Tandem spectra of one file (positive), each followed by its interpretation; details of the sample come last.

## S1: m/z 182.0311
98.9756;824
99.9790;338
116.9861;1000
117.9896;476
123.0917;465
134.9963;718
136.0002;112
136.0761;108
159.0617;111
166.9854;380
No confident match or formula. Retention 385 s.

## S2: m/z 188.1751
58.0658;187 = C3H8N+
72.0814;280 = C4H10N+
100.0759;213 = C5H10NO+
112.1122;182 = C7H14N+
114.0917;365 = C6H12NO+
118.0650;187
144.0805;72
146.0601;744
171.1490;909 = C9H19N2O+
188.1754;1000 = C9H22N3O+ precursor
Tentatively N1-Acetylspermidine, CC(=O)NCCCNCCCCN (C9H21N3O, [M+H]+). Likely class: Carboximidic acids and derivatives. Retention 385 s.
Possible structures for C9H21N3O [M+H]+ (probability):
  0.69 N1-Acetylspermidine, CC(=O)NCCCNCCCCN
  0.31 other

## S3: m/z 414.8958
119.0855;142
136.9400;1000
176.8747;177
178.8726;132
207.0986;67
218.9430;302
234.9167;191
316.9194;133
Precursor loses H3PO4 to 316.9194. Low-mass fragments fit 119.0855 C9H11+. Retention 393 s.

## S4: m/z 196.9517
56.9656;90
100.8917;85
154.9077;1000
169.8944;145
Reads as inorganic or metal-containing ion. Retention 410 s.

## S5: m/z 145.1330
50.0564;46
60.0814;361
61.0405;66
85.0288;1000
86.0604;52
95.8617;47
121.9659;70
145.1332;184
Ion C7H17N2O+, likely [M+H]+ of C7H16N2O; structure open. Retention 413 s.

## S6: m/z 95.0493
53.0393;130 = C4H5+
54.0348;40
59.0345;38
67.0549;68 = C5H7+
68.0499;76
95.0496;1000 = C6H7O+ precursor
Tentatively Phenol, Oc1ccccc1 (C6H6O, [M+H]+). Retention 422 s.
Possible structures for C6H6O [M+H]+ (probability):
  0.61 Phenol, Oc1ccccc1
  0.39 other

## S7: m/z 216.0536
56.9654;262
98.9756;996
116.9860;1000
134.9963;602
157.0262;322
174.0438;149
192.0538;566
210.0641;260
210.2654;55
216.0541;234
Reads as calcium adduct ion (CaC7H14NO4+). Retention 422 s.

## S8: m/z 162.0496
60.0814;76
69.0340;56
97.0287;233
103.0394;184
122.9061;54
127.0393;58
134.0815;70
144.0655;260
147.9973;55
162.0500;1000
No annotation. Retention 424 s.

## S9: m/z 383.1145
51.7725;43
53.2864;46
94.1951;61
203.0528;481 = C6H12NaO6+
207.4953;321
383.1154;1000 = C12H24NaO12+ precursor
Best ion formula, uncertain: C12H24NaO12+. This scan alone may not settle the call. Retention 424 s.

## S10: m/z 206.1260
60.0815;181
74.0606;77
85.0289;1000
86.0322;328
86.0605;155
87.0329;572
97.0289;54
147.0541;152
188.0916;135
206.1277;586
Precursor loses C3H9N to 147.0541. Low-mass fragments fit 86.0605 C4H8NO+, 74.0606 C3H8NO+. Retention 431 s.

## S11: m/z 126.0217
103.0065;112
108.0116;588 = C2H6NO2S+
108.0447;27
121.0163;443
126.0219;1000 = C2H8NO3S+ precursor
[M+H]+ of C2H7NO3S, probably Taurine, NCCS(=O)(=O)O. Likely class: Organic sulfonic acids and derivatives. Retention 435 s.
Possible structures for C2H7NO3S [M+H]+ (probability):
  0.84 Taurine, NCCS(=O)(=O)O
  0.16 other

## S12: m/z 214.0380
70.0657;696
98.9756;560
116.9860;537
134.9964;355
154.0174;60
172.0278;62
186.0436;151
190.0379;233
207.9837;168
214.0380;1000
Precursor loses CO to 186.0436. Low-mass fragments fit 70.0657 C4H8N+. Retention 439 s.

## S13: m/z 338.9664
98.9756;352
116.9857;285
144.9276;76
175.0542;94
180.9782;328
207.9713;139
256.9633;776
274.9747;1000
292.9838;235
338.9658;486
Reads as inorganic or metal-containing ion. Retention 439 s.

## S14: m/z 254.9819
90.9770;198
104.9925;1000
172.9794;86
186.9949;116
Reads as salt cluster ion (C5H7O6Na4+). Retention 444 s.

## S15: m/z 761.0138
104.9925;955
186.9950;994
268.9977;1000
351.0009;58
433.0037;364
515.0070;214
Reads as salt cluster ion (C18H27O18Na10+). Retention 445 s.

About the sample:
Sample origin: Homo sapiens
MS platform: Q-Exactive HF
Sample metadata: time: before training; treatment: before mindfulness training (control)
Title: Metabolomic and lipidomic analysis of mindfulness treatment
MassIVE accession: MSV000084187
